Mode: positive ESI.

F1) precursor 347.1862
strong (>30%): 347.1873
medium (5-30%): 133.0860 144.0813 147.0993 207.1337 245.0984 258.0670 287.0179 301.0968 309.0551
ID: No formula scored well. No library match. Observed at 197 s.

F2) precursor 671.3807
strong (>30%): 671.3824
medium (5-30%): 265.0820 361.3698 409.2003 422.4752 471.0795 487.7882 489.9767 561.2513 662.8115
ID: Ion formula probably C29H60NaO15+. Another ion of the same compound would help confirm this. Observed at 198 s.

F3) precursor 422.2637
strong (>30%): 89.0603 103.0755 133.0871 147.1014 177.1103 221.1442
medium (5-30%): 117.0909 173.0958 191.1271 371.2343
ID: By mass alone: 89.0603 C4H9O2+. Formula candidates: C20H41NO6P+ 0.20. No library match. Observed at 210 s.

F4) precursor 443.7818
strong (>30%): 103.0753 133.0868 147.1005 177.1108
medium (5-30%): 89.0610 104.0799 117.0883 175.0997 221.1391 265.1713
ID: By mass alone: 89.0610 C4H9O2+. No formula scored well. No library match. Observed at 211 s.

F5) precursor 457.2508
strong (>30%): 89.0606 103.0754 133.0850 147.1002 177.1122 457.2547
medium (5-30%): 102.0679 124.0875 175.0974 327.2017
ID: By mass alone: 89.0606 C4H9O2+. No formula scored well. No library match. Observed at 214 s.

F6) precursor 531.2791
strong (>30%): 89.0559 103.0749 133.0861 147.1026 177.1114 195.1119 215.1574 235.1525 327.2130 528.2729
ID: Ion formula probably C26H43O11+. (p = 0.57). Observed at 220 s.
Assigned peaks: 327.2130 C18H31O5+; 235.1525 C11H23O5+; 177.1114 C8H17O4+; 147.1026 C7H15O3+; 133.0861 C6H13O3+; 103.0749 C5H11O2+

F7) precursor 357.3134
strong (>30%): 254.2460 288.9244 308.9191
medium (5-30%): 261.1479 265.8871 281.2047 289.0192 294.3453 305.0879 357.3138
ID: Ion formula probably C20H41N2O3+. This scan alone may not settle the call. Some main peaks are unassigned, so the spectrum may be mixed. Observed at 296 s.

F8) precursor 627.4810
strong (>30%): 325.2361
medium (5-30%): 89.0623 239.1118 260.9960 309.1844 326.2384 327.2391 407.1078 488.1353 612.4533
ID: Tentatively the lipid MG 14:0 (C17H34O4, [2M+Na]+). Another ion of the same compound would help confirm this. (p = 0.51). Observed at 392 s.
Assigned peaks: 239.1118 C9H19O7+

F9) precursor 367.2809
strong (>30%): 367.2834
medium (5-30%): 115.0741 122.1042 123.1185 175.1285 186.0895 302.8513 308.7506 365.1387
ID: Ion formula probably C20H40NaO4+. Another ion of the same compound would help confirm this. Observed at 446 s.

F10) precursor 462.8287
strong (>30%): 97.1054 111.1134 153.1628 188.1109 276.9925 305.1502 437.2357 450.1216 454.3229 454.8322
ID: By mass alone: 153.1628 C11H21+. No formula scored well. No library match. Observed at 473 s.

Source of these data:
Species: Homo sapiens
Mass spectrometer: maXis
Study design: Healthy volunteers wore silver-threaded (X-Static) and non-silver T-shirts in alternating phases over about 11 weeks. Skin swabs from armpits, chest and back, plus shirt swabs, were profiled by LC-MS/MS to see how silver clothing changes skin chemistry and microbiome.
This injection: time: Week 7; method: reverse phase C18, positive ESI, Maxis Impact II; material: skin swab, upper back; clinical group: healthy
Project: Lululemon clothes study
